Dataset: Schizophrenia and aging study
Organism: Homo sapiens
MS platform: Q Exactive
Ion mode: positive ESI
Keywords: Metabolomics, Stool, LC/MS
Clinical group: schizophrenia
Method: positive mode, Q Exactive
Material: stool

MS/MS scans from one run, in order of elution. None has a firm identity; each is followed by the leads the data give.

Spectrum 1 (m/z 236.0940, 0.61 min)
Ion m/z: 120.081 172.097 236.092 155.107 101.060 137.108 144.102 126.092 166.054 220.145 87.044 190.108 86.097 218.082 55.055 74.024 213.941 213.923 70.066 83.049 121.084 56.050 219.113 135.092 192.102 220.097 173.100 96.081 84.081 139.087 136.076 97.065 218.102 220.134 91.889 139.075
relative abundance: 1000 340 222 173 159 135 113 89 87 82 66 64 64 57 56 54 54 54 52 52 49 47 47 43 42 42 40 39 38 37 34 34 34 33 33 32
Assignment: Ion formula probably C9H18NO4S+. A better scan would help confirm this. (p = 0.69).
Assigned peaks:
190.108 C8H16NO4+
172.097 C8H14NO3+
166.054 C5H12NO3S+
155.107 C9H15O2+
144.102 C7H14NO2+
126.092 C7H12NO+
120.081 C8H10N+
101.060 C5H9O2+
87.044 C4H7O2+
86.097 C5H12N+
83.049 C5H7O+
74.024 C2H4NO2+
70.066 C4H8N+
56.050 C3H6N+
55.055 C4H7+

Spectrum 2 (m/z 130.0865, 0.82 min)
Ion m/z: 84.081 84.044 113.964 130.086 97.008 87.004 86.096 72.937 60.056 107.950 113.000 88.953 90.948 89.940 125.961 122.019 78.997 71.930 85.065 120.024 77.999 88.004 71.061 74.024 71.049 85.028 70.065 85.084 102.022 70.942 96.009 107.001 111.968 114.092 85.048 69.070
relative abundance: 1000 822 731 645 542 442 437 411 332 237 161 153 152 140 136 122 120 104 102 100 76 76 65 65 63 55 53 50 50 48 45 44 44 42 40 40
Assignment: Likely formula C6H11NO2 ([M+H]+, ion C6H12NO2+).

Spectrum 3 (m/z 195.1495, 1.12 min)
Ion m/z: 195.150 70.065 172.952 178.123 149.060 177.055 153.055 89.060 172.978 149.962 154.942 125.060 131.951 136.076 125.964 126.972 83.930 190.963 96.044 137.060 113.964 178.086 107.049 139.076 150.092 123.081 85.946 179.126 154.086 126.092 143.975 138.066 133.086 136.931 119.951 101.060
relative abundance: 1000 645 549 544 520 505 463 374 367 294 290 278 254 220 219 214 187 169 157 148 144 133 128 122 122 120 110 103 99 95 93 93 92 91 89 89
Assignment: Ion formula probably C11H19N2O+. Much of the strong signal is not assigned to this ion.

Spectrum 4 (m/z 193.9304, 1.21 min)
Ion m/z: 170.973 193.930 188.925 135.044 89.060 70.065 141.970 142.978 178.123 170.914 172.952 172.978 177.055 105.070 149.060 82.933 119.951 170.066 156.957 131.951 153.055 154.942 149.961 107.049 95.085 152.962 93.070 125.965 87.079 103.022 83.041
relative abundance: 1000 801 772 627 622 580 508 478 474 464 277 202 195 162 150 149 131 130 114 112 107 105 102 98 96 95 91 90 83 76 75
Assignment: Likely inorganic or metal-containing ion. (p = 0.80)

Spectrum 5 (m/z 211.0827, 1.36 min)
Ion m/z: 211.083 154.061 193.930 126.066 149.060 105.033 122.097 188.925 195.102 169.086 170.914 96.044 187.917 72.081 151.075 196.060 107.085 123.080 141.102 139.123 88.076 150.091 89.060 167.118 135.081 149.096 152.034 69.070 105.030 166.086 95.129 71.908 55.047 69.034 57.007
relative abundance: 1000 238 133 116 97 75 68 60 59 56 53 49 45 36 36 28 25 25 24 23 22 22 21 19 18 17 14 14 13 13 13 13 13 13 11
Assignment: Likely formula C8H10N4O3 ([M+H]+, ion C8H11N4O3+).

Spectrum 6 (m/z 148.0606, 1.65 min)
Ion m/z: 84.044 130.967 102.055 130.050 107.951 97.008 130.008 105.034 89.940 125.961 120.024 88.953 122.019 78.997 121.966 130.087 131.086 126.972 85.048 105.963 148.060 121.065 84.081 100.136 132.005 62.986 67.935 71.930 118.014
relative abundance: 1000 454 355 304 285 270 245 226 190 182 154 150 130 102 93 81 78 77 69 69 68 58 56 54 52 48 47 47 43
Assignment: Best structure, with high confidence: glutamic acid, NC(CCC(=O)O)C(=O)O (C5H9NO4, [M+H]+). Much of the strong signal is not assigned to this ion.

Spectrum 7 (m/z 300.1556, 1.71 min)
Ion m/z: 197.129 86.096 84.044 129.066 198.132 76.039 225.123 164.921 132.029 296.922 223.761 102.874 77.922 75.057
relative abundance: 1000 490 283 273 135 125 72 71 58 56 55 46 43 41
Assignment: Likely formula C13H21N3O5 ([M+H]+, ion C13H22N3O5+). (p = 0.79).
Assigned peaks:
225.123 C11H17N2O3+
197.129 C10H17N2O2+
132.029 C4H6NO4+
129.066 C5H9N2O2+
86.096 C5H12N+
84.044 C4H6NO+
76.039 C2H6NO2+

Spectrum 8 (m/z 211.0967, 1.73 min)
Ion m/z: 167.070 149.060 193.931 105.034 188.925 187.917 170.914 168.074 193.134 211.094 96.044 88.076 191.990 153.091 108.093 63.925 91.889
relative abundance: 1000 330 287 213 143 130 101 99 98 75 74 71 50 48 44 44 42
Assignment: Ion formula probably C11H15O4+. (p = 0.70).
Assigned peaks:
211.094 C11H15O4+ (precursor)
167.070 C9H11O3+
153.091 C9H13O2+
149.060 C9H9O2+
105.034 C7H5O+

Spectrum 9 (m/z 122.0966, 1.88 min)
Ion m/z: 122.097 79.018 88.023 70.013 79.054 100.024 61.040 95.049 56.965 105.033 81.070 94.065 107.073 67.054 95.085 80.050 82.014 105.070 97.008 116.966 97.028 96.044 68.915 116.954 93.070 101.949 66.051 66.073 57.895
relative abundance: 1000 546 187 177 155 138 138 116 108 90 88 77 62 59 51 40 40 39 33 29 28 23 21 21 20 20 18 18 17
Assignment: Ion formula probably C8H12N+. This spectrum alone may not be enough to confirm it. Much of the strong signal is not assigned to this ion.

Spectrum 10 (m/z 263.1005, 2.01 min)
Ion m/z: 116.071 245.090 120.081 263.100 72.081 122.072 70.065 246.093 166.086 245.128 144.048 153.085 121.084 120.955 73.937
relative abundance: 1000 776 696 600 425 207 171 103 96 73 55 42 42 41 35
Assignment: Mass differences fit H2O to 245.090. Small ions: 122.072 C6H8N3+, 120.081 C8H10N+, 116.071 C5H10NO2+, 72.081 C4H10N+, 70.065 C4H8N+. Possible markers: 120.081 (phenylalanine immonium), 70.065 (proline immonium). Formula candidates: C11H16N2NaO4+ 0.28.

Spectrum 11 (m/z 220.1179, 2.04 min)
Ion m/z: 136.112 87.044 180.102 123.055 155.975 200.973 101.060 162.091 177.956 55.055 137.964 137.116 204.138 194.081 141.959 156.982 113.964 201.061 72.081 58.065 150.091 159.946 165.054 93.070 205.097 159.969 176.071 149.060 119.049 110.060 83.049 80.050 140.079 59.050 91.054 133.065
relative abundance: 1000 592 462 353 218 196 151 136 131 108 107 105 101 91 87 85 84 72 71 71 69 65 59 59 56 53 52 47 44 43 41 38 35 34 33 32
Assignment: Composition C9H18NO5+; not identified further.

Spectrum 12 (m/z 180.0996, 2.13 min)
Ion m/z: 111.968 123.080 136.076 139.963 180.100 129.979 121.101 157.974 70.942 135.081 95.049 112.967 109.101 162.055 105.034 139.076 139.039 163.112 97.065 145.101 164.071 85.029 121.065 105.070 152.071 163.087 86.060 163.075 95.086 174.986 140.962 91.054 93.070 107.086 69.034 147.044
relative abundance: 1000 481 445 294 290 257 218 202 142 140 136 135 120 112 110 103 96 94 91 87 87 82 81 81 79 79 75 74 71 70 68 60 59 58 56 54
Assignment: Composition C8H15NNaO2+; not identified further. This ion alone may not settle the call. Much of the strong signal is not assigned to this ion.

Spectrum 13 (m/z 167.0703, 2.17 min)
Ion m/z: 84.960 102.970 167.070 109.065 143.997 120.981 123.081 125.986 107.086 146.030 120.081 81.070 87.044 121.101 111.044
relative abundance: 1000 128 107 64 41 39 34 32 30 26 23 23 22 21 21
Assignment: Composition C9H11O3+; not identified further. Much of the strong signal is not assigned to this ion.

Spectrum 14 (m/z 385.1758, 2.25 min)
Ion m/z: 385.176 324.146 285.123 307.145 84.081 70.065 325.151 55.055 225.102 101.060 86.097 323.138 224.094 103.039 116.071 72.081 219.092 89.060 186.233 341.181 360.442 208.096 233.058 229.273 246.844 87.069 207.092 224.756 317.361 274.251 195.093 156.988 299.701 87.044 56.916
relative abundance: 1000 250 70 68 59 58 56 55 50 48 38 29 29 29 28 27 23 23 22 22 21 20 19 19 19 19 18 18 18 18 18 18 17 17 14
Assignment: Formula candidates: C21H25N2O5+ 0.76. Top candidate: [M+H]+ of C21H24N2O5. If C21H25N2O5+: main product ions: 323.138 C19H19N2O3+, 307.145 C19H19N2O2+, 285.123 C16H17N2O3+, 225.102 C14H13N2O+, 219.092 C15H11N2+, 208.096 C11H14NO3+, 207.092 C14H11N2+, 195.093 C13H11N2+, 156.988 C4HN2O5+, 116.071 C5H10NO2+, 103.039 C4H7O3+, 101.060 C5H9O2+, 87.044 C4H7O2+, 86.097 C5H12N+, 84.081 C5H10N+, 72.081 C4H10N+, 70.065 C4H8N+, 55.055 C4H7+.

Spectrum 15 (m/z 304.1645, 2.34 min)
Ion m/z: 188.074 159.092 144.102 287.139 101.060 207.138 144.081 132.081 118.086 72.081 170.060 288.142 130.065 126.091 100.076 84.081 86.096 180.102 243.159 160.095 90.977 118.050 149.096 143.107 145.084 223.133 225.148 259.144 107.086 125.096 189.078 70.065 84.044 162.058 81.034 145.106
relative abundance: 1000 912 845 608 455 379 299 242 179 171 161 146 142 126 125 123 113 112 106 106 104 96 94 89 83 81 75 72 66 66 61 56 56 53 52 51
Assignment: Composition C16H22N3O3+; not identified further. Class: Carboxylic acids and derivatives. (p = 1.00).
Assigned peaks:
287.139 C16H19N2O3+
259.144 C15H19N2O2+
223.133 C13H19O3+
207.138 C13H19O2+
180.102 C10H14NO2+
170.060 C11H8NO+
159.092 C10H11N2+
149.096 C10H13O+
144.102 C7H14NO2+
144.081 C10H10N+
143.107 C8H15O2+
132.081 C9H10N+
130.065 C9H8N+
126.091 C7H12NO+
125.096 C8H13O+
118.086 C5H12NO2+
118.050 C4H8NO3+
107.086 C8H11+
101.060 C5H9O2+
100.076 C5H10NO+
86.096 C5H12N+
84.081 C5H10N+
84.044 C4H6NO+
81.034 C5H5O+
72.081 C4H10N+
70.065 C4H8N+

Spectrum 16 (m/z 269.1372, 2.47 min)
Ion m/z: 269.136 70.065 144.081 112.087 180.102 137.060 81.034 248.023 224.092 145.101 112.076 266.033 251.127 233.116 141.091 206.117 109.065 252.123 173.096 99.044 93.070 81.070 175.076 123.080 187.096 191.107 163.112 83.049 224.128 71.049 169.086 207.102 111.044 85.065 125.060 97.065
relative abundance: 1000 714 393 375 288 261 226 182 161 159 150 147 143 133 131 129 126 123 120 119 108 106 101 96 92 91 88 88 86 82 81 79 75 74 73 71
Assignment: Mass differences fit H2O to 251.127, 2 H2O to 233.116, C6H10O4 to 123.080. Small ions: 163.112 C11H15O+, 145.101 C11H13+, 144.081 C10H10N+, 141.091 C8H13O2+, 125.060 C7H9O2+, 123.080 C8H11O+, 112.087 C5H10N3+, 112.076 C6H10NO+, 111.044 C6H7O2+, 109.065 C7H9O+, 99.044 C5H7O2+, 97.065 C6H9O+, 93.070 C7H9+, 85.065 C5H9O+, 83.049 C5H7O+, 81.070 C6H9+, 81.034 C5H5O+, 71.049 C4H7O+, 70.065 C4H8N+. Possible markers: 70.065 (proline immonium).
